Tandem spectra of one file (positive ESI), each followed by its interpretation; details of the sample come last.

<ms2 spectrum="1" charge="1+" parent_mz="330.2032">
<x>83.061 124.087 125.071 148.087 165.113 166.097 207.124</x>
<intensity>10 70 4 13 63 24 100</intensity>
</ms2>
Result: Small ions: 166.097 C8H12N3O+, 165.113 C8H13N4+, 124.087 C6H10N3+. Ranked ion formulas (unconfirmed): C16H24N7O+, score 0.13. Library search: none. RT = 11.8 min

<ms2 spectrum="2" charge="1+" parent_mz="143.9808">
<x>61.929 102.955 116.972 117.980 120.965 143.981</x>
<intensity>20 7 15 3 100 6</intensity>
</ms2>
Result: Likely inorganic or metal-containing ion. (p = 0.80). RT = 11.9 min

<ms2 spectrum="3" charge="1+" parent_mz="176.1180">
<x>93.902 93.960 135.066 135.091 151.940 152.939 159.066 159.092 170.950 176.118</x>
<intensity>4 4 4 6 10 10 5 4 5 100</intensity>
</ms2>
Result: Mass differences fit NH3 to 159.092. Ion formula C10H14N3+; adduct and structure open. This scan alone may not settle the call. RT = 11.9 min

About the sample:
Species: Mus musculus
Mass spectrometer: Q Exactive
Study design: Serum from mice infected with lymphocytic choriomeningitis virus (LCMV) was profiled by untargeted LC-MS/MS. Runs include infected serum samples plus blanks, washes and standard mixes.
Material: blood serum
Extract: 80% methanol
Method: C18 RP UHPLC, Q Exactive, positive mode
Treatment: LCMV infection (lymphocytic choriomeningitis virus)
Title: Lab Serum Samples 11122019
Accession: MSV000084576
